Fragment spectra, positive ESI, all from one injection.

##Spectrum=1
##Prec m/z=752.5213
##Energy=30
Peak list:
86.097 Th / 20 = C5H12N+
95.085 Th / 22 = C7H11+
107.001 Th / 16
146.981 Th / 100 = C2H5NaO4P+
184.073 Th / 46
282.922 Th / 17
299.257 Th / 22 = C18H35O3+
569.454 Th / 63
583.473 Th / 43
693.445 Th / 31 = C37H67NaO8P+ (loss of C3H9N)
752.514 Th / 23 = C40H76NNaO8P+ (precursor)
END
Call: Probably PC 32:2, C40H76NO8P, as [M+Na]+. Observed at 517 s.

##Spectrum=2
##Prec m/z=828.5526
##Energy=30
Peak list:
125.001 Th / 4
184.073 Th / 100 = C5H15NO4P+
222.975 Th / 4
657.921 Th / 4
END
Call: C48H79NO8P+; most likely C48H78NO8P as [M+H]+. No structure assigned. Class: Glycerophospholipids. Observed at 516 s.

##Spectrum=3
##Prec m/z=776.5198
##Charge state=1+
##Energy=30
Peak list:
86.096 Th / 37 = C5H12N+
146.981 Th / 75 = C2H5NaO4P+
154.158 Th / 16 = C10H20N+
184.072 Th / 84
198.018 Th / 18
593.459 Th / 22
594.456 Th / 100
598.925 Th / 17
599.386 Th / 16
718.456 Th / 46
END
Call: Probably PC 34:4, C42H76NO8P, as [M+Na]+. Observed at 522 s.

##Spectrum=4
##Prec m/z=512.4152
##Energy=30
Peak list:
89.059 Th / 95 = C4H9O2+
133.086 Th / 100 = C6H13O3+
143.995 Th / 43
283.035 Th / 43
END
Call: C26H58NO8+; most likely C26H54O8 as [M+NH4]+. No structure assigned. Class: Organooxygen compounds. Observed at 521 s.
Chance of each structure for C26H54O8 [M+NH4]+: 0.26 Dodecylheptaglycol, CCCCCCCCCCCCOCCOCCOCCOCCOCCOCCOCCO; 0.11 CCCCCCOCCOCCOCCOCCOCCOCCOCCOCCCCCC; 0.08 CCCCCCCOCCOCCOCCOCCOCCOCCOCCOCCCCC; 0.55 not listed

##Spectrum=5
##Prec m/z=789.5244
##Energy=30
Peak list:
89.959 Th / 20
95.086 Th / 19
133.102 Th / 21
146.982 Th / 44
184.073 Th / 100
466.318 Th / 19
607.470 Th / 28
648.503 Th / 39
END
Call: Best ion formula, uncertain: C45H75NO8P+. What was isolated is the M+1 isotope of that ion. Observed at 516 s.

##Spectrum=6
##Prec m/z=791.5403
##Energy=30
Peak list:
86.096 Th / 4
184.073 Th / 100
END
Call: Best ion formula, uncertain: C43H78NNaO8P+. Class: Glycerophospholipids. What was isolated is the M+1 isotope of that ion. Observed at 517 s.

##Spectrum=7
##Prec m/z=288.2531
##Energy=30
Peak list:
67.920 Th / 19
73.023 Th / 20
87.964 Th / 19
88.076 Th / 29 = C4H10NO+
106.086 Th / 100 = C4H12NO2+
288.253 Th / 23 = C16H34NO3+ (precursor)
END
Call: Tentatively Lauryl diethanolamide, CCCCCCCCCCCC(=O)N(CCO)CCO or a related isomer (C16H33NO3, [M+H]+). Class: Fatty Acyls. The spectrum may be mixed. Observed at 522 s.
Chance of each structure for C16H33NO3 [M+H]+: 0.32 Lauryl diethanolamide, CCCCCCCCCCCC(=O)N(CCO)CCO; 0.68 not listed

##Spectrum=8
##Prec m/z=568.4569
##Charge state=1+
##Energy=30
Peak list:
123.116 Th / 34 = C9H15+
311.295 Th / 13 = C20H39O2+
368.351 Th / 100 = C23H46NO2+
467.141 Th / 5
568.456 Th / 45 = C33H62NO6+ (precursor)
END
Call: C33H62NO6+; most likely C33H61NO6 as [M+H]+. No structure assigned. Observed at 522 s.
Chance of each structure for C33H61NO6 [M+H]+: 0.21 CCCCCCCCCCCCCCCCCC(=O)OCCN1C(C)(C)CC(OC(=O)CCC(=O)O)CC1(C)C (in silico); 0.79 not listed

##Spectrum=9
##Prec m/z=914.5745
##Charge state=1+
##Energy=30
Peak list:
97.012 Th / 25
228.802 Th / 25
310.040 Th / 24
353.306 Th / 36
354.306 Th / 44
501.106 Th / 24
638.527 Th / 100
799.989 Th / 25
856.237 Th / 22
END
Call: Best ion formula, uncertain: C48H85NO13P+. A better scan would help confirm this. Observed at 517 s.

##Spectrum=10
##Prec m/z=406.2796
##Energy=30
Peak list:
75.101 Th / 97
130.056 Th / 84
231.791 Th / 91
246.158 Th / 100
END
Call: Best ion formula, uncertain: C20H40NO7+. This ion alone may not settle the call. Some main peaks are unassigned, so the spectrum may be mixed. The spectrum may be mixed. Observed at 522 s.

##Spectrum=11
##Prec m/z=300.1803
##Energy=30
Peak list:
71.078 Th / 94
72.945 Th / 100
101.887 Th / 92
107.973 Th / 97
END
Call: Composition C15H26NO5+; not identified further. A better scan would help confirm this. Some main peaks are unassigned, so the spectrum may be mixed. Observed at 518 s.

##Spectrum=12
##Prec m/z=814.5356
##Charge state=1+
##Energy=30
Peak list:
86.096 Th / 26 = C5H12N+
106.987 Th / 11 = H5NaO3P+
146.891 Th / 12
146.981 Th / 59 = C2H5NaO4P+
184.073 Th / 100
632.474 Th / 42
633.476 Th / 90
757.474 Th / 20
END
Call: Composition C45H78NNaO8P+; not identified further. Class: Glycerophospholipids. A better scan would help confirm this. Observed at 516 s.

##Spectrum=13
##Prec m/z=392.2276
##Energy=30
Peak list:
57.070 Th / 8 = C4H9+
71.085 Th / 10 = C5H11+
97.065 Th / 6 = C6H9O+
149.023 Th / 100 = C8H5O3+
150.027 Th / 42
167.034 Th / 14 = C8H7O4+
END
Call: Best ion formula, uncertain: C18H34NO8+. This ion alone may not settle the call. The spectrum may be mixed. Observed at 522 s.

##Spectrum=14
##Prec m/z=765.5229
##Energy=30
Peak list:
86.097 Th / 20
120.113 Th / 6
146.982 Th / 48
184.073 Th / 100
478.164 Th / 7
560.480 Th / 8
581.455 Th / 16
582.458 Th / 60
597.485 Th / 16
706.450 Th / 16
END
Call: Small ions: 120.113 C4H14N3O+, 86.097 C5H12N+. Observed at 520 s.

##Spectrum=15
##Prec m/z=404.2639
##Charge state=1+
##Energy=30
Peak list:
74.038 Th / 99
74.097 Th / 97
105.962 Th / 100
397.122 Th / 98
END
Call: Best ion formula, uncertain: C20H38NO7+. A better scan would help confirm this. Some main peaks are unassigned, so the spectrum may be mixed. Observed at 518 s.

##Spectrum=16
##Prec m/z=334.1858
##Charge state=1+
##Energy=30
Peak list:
51.022 Th / 42 = C4H3+
58.904 Th / 54
94.956 Th / 49
97.065 Th / 83 = C6H9O+
101.059 Th / 85 = C5H9O2+
113.060 Th / 100 = C6H9O2+
131.070 Th / 58 = C6H11O3+
END
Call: C15H28NO7+; most likely C15H24O7 as [M+NH4]+. No structure assigned. A better scan would help confirm this. Observed at 517 s.

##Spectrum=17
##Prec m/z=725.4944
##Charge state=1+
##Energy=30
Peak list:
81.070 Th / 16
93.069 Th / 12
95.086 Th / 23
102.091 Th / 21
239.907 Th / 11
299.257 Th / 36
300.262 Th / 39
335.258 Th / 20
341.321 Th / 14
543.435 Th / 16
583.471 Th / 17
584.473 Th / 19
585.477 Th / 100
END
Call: Best ion formula, uncertain: C40H71NO8P+. Observed at 516 s.

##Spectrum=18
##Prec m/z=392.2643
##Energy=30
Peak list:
57.070 Th / 15 = C4H9+
64.910 Th / 7
71.085 Th / 14 = C5H11+
81.103 Th / 7
88.112 Th / 10 = C5H14N+
101.059 Th / 10 = C5H9O2+
105.922 Th / 6
149.023 Th / 100 = C8H5O3+
150.027 Th / 37
167.034 Th / 17 = C8H7O4+
189.228 Th / 7
326.259 Th / 7
END
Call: Best ion formula, uncertain: C19H38NO7+. This ion alone may not settle the call. The spectrum may be mixed. Observed at 518 s.

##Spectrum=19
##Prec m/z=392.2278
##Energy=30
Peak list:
57.070 Th / 12 = C4H9+
71.085 Th / 16 = C5H11+
88.112 Th / 11 = C5H14N+
113.060 Th / 8 = C6H9O2+
149.023 Th / 100 = C8H5O3+
150.027 Th / 36
167.033 Th / 12 = C8H7O4+
END
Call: Best ion formula, uncertain: C18H34NO8+. This ion alone may not settle the call. The spectrum may be mixed. Observed at 516 s.

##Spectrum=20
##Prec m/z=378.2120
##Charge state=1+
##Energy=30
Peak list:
73.982 Th / 41
97.065 Th / 75 = C6H9O+
99.044 Th / 100 = C5H7O2+
114.847 Th / 42
178.942 Th / 41
322.069 Th / 50
END
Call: C17H32NO8+; most likely C17H28O8 as [M+NH4]+. No structure assigned. A better scan would help confirm this. Observed at 522 s.
Chance of each structure for C17H28O8 [M+NH4]+: 0.34 C(OCC(COCC1CO1)(COCC1CO1)COCC1CO1)C1CO1; 0.05 CCC(=O)OCC(COC(=O)CC)(COC(=O)CC)COC(=O)CC; 0.61 not listed

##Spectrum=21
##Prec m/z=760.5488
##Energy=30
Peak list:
89.060 Th / 31
184.074 Th / 100 = C5H15NO4P+
601.519 Th / 41 = C39H69O4+
619.531 Th / 57
END
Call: Best ion formula, uncertain: C41H79NO9P+. Observed at 517 s.

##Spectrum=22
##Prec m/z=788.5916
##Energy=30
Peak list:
151.132 Th / 5
184.073 Th / 100 = C5H15NO4P+
447.089 Th / 5
566.377 Th / 5
589.316 Th / 5
730.535 Th / 8 = C40H77NO8P+ (loss of C2H6N2)
END
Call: Best ion formula, uncertain: C42H83N3O8P+. This ion alone may not settle the call. Observed at 522 s.

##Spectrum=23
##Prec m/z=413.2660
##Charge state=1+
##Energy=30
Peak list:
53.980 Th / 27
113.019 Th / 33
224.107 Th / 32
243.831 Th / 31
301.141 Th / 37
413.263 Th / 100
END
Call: Best ion formula, uncertain: C24H38NaO4+. A better scan would help confirm this. Observed at 519 s.

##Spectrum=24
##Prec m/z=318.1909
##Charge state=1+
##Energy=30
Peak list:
65.031 Th / 34
95.086 Th / 37 = C7H11+
97.064 Th / 51 = C6H9O+
99.044 Th / 100 = C5H7O2+
101.060 Th / 55 = C5H9O2+
111.080 Th / 31 = C7H11O+
115.075 Th / 37 = C6H11O2+
END
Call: C15H28NO6+; most likely C15H24O6 as [M+NH4]+. No structure assigned. Observed at 522 s.

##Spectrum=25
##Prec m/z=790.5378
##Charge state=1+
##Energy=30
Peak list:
86.097 Th / 25 = C5H12N+
89.060 Th / 9
107.086 Th / 11 = C8H11+
146.982 Th / 100 = C2H5NaO4P+
151.899 Th / 7
184.073 Th / 73
299.222 Th / 8 = C17H31O4+
572.428 Th / 7
585.490 Th / 23 = C41H63NO+•
607.469 Th / 81
608.475 Th / 10
621.481 Th / 11
731.463 Th / 35
790.542 Th / 18 = C43H78NNaO8P+ (precursor)
END
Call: C43H78NNaO8P+; most likely C43H78NO8P as [M+Na]+. No structure assigned. Class: Glycerophospholipids. Observed at 517 s.

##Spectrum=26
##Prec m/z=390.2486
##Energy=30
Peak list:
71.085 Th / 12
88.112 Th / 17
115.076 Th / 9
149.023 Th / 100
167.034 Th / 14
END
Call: Small ions: 88.112 C5H14N+, 71.085 C5H11+. Observed at 519 s.

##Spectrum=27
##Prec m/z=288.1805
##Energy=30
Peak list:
88.076 Th / 32 = C4H10NO+
106.078 Th / 21 = C8H10+•
106.086 Th / 100 = C4H12NO2+
109.101 Th / 24 = C8H13+
186.958 Th / 24
190.214 Th / 25
264.298 Th / 24
END
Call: Composition C14H26NO5+; not identified further. A better scan would help confirm this. The spectrum may be mixed. Observed at 517 s.

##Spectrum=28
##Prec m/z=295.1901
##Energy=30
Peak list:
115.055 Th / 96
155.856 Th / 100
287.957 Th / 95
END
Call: Best ion formula, uncertain: C17H27O4+. A better scan would help confirm this. The spectrum may be mixed. Observed at 522 s.

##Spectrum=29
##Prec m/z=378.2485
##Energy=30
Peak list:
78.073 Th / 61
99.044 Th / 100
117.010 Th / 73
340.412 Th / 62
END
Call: Best ion formula, uncertain: C18H36NO7+. A better scan would help confirm this. Some main peaks are unassigned, so the spectrum may be mixed. The spectrum may be mixed. Observed at 521 s.

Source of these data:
Mass spectrometer: Thermo Orbitrap ID-X Tribrid
Study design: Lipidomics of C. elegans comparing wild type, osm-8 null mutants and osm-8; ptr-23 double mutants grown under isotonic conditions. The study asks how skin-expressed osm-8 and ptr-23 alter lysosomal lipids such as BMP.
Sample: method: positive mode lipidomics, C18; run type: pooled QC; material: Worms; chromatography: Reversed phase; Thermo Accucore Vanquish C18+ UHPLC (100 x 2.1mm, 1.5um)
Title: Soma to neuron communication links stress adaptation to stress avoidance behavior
